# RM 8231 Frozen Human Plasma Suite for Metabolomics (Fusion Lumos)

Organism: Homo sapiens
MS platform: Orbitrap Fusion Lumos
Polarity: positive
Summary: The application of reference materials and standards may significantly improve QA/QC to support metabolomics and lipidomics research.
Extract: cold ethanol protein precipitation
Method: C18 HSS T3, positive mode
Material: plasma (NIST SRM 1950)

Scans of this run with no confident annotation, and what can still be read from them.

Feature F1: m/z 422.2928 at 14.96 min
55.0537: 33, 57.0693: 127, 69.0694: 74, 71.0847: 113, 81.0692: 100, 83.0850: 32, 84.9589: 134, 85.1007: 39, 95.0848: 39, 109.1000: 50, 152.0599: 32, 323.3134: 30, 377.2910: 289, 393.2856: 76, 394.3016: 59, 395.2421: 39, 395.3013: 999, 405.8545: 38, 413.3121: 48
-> Low-mass fragments fit 109.1000 C8H13+, 81.0692 C6H9+, 71.0847 C5H11+, 69.0694 C5H9+, 57.0693 C4H9+. Formula: undetermined. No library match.

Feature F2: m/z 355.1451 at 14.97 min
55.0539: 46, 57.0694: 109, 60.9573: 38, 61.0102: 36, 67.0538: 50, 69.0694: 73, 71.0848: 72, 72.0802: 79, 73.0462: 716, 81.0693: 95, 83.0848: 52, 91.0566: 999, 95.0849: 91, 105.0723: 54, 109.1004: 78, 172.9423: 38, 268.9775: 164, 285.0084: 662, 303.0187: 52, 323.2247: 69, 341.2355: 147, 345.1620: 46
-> Reads as siloxane background ion.

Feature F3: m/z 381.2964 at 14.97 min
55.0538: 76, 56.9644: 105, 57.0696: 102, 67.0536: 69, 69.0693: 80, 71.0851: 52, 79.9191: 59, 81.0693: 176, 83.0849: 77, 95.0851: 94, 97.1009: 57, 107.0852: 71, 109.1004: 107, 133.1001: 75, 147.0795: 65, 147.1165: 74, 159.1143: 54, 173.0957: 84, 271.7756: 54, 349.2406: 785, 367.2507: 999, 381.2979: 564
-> Low-mass fragments fit 133.1001 C10H13+, 109.1004 C8H13+, 107.0852 C8H11+, 97.1009 C7H13+, 95.0851 C7H11+, 83.0849 C6H11+, 81.0693 C6H9+, 71.0851 C5H11+, 69.0693 C5H9+, 67.0536 C5H7+, 57.0696 C4H9+, 55.0538 C4H7+. Formula: undetermined. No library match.

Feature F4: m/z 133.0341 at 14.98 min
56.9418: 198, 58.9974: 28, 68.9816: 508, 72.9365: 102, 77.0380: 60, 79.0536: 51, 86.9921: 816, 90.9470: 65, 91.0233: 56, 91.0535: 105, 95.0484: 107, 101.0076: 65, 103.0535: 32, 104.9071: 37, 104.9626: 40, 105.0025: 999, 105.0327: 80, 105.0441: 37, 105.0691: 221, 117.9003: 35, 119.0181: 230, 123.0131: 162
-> Probably not a sample metabolite as such: magnesium adduct ion, MgC3H9O4+.

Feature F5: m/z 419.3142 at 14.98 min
55.0540: 32, 57.0694: 768 [C4H9+], 58.0727: 192, 67.0538: 54 [C5H7+], 69.0695: 65 [C5H9+], 71.0849: 999 [C5H11+], 72.0883: 364, 74.0024: 31, 81.0695: 84 [C6H9+], 85.1004: 505 [C6H13+], 86.1038: 200, 95.0847: 101 [C7H11+], 109.1008: 44 [C8H13+], 119.0848: 43 [C9H11+], 144.9957: 57, 149.0223: 429 [C8H5O3+], 150.0258: 379, 151.0278: 149, 155.0085: 59, 176.9786: 32
-> [M+H]+ of C26H42O4; a weak lead is Diisononyl phthalate, CC(C)CCCCCCOC(=O)c1ccccc1C(=O)OCCCCCCC(C)C or something close to it. Likely class: Benzene and substituted derivatives.
Possible structures for C26H42O4 [M+H]+ (probability): Diisononyl phthalate, CC(C)CCCCCCOC(=O)c1ccccc1C(=O)OCCCCCCC(C)C, p=0.37 | Bis(3,5,5-trimethylhexyl) phthalate, CC(CCOC(=O)c1ccccc1C(=O)OCCC(C)CC(C)(C)C)CC(C)(C)C, p=0.09 | CC(C)CCCCCCCOC(=O)c1ccccc1C(=O)OCCCCCC(C)C, p=0.06 | Dinonyl phthalate, CCCCCCCCCOC(=O)c1ccccc1C(=O)OCCCCCCCCC, p=0.03 | bis(2,6-dimethylheptyl) benzene-1,2-dicarboxylate, CC(C)CCCC(C)COC(=O)c1ccccc1C(=O)OCC(C)CCCC(C)C, p=0.03 | other, p=0.42

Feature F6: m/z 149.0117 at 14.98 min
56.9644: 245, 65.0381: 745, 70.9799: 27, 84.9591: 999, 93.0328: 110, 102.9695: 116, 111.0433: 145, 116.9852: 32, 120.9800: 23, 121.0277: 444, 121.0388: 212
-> Probably not a sample metabolite as such: calcium adduct ion, CaC3H9O4+. A better scan would help confirm this.

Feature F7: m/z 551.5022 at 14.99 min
55.0539: 109 [C4H7+], 57.0695: 999 [C4H9+], 58.0728: 125, 67.0537: 189 [C5H7+], 69.0693: 162 [C5H9+], 71.0850: 656 [C5H11+], 72.0883: 105, 81.0692: 329 [C6H9+], 82.0727: 75, 83.0849: 257 [C6H11+], 85.1005: 439 [C6H13+], 86.1039: 96, 95.0848: 470 [C7H11+], 96.0882: 128, 97.1005: 167 [C7H13+], 104.1063: 318, 109.1004: 225 [C8H13+], 110.1037: 58, 123.1159: 109 [C9H15+], 184.0725: 90, 239.2358: 86 [C16H31O+], 240.2388: 76
-> Ion formula probably C35H67O4+.

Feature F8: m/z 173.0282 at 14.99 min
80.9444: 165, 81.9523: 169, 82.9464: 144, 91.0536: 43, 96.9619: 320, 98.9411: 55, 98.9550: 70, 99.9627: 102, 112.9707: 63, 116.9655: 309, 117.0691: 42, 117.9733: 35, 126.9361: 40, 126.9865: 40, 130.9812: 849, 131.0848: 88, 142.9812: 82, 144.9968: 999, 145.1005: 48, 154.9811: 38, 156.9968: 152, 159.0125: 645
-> Reads as inorganic or metal-containing ion. A better scan would help confirm this.

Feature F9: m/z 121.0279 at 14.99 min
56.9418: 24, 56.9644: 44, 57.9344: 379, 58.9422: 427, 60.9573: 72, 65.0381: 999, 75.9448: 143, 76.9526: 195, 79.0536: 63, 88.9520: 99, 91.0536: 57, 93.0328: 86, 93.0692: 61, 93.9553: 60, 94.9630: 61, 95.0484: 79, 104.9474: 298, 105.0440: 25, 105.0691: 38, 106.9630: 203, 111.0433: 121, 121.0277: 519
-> [M+H-H2O]+ of C7H6O3; best candidate, uncertain: Salicylic acid, O=C(O)c1ccccc1O. Some main peaks are unassigned, so the spectrum may be mixed.

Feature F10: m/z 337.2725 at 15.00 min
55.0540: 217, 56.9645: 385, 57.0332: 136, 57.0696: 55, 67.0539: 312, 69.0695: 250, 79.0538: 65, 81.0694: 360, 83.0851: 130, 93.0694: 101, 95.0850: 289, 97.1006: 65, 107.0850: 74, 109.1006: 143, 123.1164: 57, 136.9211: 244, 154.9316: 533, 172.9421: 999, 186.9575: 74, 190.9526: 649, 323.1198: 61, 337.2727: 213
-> Composition C21H37O3+; not identified further. Some main peaks are unassigned, so the spectrum may be mixed.

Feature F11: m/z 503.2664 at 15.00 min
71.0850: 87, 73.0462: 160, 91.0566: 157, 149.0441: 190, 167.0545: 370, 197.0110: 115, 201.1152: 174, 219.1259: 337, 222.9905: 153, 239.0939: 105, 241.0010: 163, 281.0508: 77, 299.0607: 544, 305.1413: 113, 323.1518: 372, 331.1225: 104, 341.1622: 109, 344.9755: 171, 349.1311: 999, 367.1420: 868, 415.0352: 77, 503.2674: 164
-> Reads as siloxane background ion. A better scan would help confirm this.

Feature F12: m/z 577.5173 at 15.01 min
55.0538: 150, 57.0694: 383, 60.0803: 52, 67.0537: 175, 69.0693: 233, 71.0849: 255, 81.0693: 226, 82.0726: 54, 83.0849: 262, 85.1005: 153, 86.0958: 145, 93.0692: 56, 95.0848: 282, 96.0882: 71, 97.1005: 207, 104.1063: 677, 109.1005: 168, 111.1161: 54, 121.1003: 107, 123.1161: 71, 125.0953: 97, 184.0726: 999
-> Low-mass fragments fit 125.0953 C8H13O+, 123.1161 C9H15+, 121.1003 C9H13+, 111.1161 C8H15+, 109.1005 C8H13+, 104.1063 C5H14NO+, 97.1005 C7H13+, 95.0848 C7H11+, 93.0692 C7H9+, 86.0958 C5H12N+, 85.1005 C6H13+, 83.0849 C6H11+, 81.0693 C6H9+, 71.0849 C5H11+, 69.0693 C5H9+, 67.0537 C5H7+, 60.0803 C3H10N+, 57.0694 C4H9+, 55.0538 C4H7+. Formula: undetermined. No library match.

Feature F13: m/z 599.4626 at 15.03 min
55.0540: 195 [C4H7+], 57.0696: 776 [C4H9+], 67.0538: 587 [C5H7+], 69.0695: 300 [C5H9+], 71.0851: 562 [C5H11+], 79.0538: 339 [C6H7+], 81.0694: 744 [C6H9+], 83.0850: 305 [C6H11+], 85.1007: 354 [C6H13+], 91.0537: 514 [C7H7+], 93.0693: 321 [C7H9+], 95.0850: 839 [C7H11+], 105.0693: 320 [C8H9+], 107.0850: 171 [C8H11+], 109.1006: 392 [C8H13+], 119.0849: 363 [C9H11+], 121.1006: 183 [C9H13+], 123.1162: 178 [C9H15+], 133.1005: 263 [C10H13+], 203.1788: 208 [C15H23+], 311.1251: 393, 313.2726: 999 [C19H37O3+]
-> Ion formula probably C36H64NaO5+.

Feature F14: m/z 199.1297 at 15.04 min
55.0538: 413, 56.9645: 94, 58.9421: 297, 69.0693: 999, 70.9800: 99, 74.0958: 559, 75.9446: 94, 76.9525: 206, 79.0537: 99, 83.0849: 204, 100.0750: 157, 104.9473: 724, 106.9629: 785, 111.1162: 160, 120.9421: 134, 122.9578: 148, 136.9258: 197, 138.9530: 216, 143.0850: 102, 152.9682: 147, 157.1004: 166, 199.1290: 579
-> Low-mass fragments fit 74.0958 C4H12N+. Formula: undetermined. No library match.

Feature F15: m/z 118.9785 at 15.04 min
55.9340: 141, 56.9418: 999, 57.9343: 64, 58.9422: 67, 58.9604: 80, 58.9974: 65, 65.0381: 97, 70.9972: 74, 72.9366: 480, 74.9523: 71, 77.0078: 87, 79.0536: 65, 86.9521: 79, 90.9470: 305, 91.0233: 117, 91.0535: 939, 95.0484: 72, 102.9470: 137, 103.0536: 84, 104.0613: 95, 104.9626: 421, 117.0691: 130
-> Probably not a sample metabolite as such: iron adduct ion, FeC2H7O2+.

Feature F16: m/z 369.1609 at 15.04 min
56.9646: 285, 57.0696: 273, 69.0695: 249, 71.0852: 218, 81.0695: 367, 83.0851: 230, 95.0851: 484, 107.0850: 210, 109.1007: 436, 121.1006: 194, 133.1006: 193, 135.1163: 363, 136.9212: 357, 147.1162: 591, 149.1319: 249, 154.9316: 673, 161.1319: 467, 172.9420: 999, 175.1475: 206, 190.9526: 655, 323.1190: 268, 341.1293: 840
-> Losses from the precursor: C2H4 to 341.1293, C2H6O to 323.1190. Low-mass fragments fit 161.1319 C12H17+, 149.1319 C11H17+, 147.1162 C11H15+, 135.1163 C10H15+, 133.1006 C10H13+, 121.1006 C9H13+, 109.1007 C8H13+, 107.0850 C8H11+, 95.0851 C7H11+, 83.0851 C6H11+, 81.0695 C6H9+, 71.0852 C5H11+, 69.0695 C5H9+, 57.0696 C4H9+. Formula: undetermined. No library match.

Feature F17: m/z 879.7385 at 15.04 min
55.0538: 151 [C4H7+], 57.0694: 258 [C4H9+], 67.0536: 393 [C5H7+], 69.0693: 318 [C5H9+], 71.0849: 173 [C5H11+], 81.0691: 558 [C6H9+], 83.0848: 243 [C6H11+], 93.0692: 139 [C7H9+], 95.0847: 574 [C7H11+], 97.1003: 160 [C7H13+], 109.1003: 257 [C8H13+], 121.1002: 170 [C9H13+], 123.1159: 145 [C9H15+], 135.1160: 140 [C10H15+], 286.9892: 263, 575.5020: 153, 577.5175: 161, 597.4836: 283 [C39H65O4+], 599.4984: 211, 601.5165: 179 [C39H69O4+], 623.4993: 268, 879.7389: 999 [precursor]
-> C55H100NaO6+; most likely C55H100O6 as [M+Na]+. No structure assigned. Likely class: Glycerolipids.

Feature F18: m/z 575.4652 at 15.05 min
55.0538: 274 [C4H7+], 57.0695: 685 [C4H9+], 67.0537: 692 [C5H7+], 69.0694: 401 [C5H9+], 71.0850: 537 [C5H11+], 79.0536: 144 [C6H7+], 81.0693: 968 [C6H9+], 83.0849: 416 [C6H11+], 85.1006: 277 [C6H13+], 93.0693: 219 [C7H9+], 95.0849: 999 [C7H11+], 97.1005: 283 [C7H13+], 107.0848: 136 [C8H11+], 109.1005: 482 [C8H13+], 121.1006: 221 [C9H13+], 123.1162: 260 [C9H15+], 133.1005: 85 [C10H13+], 135.1162: 150 [C10H15+], 137.1318: 117 [C10H17+], 149.1319: 86 [C11H17+], 239.2368: 121, 263.2369: 141
-> Ion formula probably C36H63O5+. Likely class: Glycerolipids.

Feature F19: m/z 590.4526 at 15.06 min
55.0539: 35, 57.0695: 125 [C4H9+], 60.0803: 79 [C3H10N+], 67.0537: 55 [C5H7+], 69.0693: 58 [C5H9+], 71.0850: 108 [C5H11+], 81.0693: 74 [C6H9+], 83.0847: 35, 85.1006: 48 [C6H13+], 86.0957: 136 [C5H12N+], 87.0991: 36, 95.0849: 69 [C7H11+], 97.1007: 34, 104.1062: 999 [C5H14NO+], 105.1096: 317, 124.9989: 85 [C2H6O4P+], 184.0724: 206 [C5H15NO4P+], 185.0759: 66, 265.0064: 46, 283.0180: 79, 311.2564: 82 [C19H35O3+], 413.2050: 67
-> C32H65NO6P+; most likely C32H64NO6P as [M+H]+. No structure assigned. Likely class: Glycerophospholipids. A better scan would help confirm this.

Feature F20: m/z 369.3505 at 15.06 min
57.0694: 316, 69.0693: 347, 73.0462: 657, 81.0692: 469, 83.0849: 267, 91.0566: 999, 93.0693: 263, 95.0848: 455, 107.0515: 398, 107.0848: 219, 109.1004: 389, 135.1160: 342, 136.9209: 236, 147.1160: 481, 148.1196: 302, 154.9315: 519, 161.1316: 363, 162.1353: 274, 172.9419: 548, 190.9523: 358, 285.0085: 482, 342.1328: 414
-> Composition C27H45+; not identified further. A better scan would help confirm this. Some main peaks are unassigned, so the spectrum may be mixed.

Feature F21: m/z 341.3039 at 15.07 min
55.0538: 94 [C4H7+], 57.0330: 299 [C3H5O+], 57.0694: 999 [C4H9+], 67.0536: 108 [C5H7+], 69.0693: 160 [C5H9+], 71.0849: 625 [C5H11+], 73.0462: 102, 81.0692: 167 [C6H9+], 83.0848: 164 [C6H11+], 85.1004: 359 [C6H13+], 89.0588: 33, 91.0566: 270, 95.0848: 283 [C7H11+], 97.1003: 107 [C7H13+], 103.0746: 30, 105.0722: 37, 109.1003: 134 [C8H13+], 111.1159: 43 [C8H15+], 123.1159: 60 [C9H15+], 137.1318: 32, 285.2783: 40, 341.3042: 553 [precursor]
-> Likely the lipid MG 18:0 (C21H42O4, [M+H-H2O]+).

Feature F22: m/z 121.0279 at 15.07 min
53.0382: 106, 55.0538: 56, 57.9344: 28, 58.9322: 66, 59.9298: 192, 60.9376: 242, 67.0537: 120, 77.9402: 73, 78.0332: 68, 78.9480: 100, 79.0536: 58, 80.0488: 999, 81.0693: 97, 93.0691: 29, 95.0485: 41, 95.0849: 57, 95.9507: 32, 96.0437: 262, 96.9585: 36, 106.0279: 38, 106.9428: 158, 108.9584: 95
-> Ion formula probably C7H5O2+. A better scan would help confirm this. Some main peaks are unassigned, so the spectrum may be mixed.
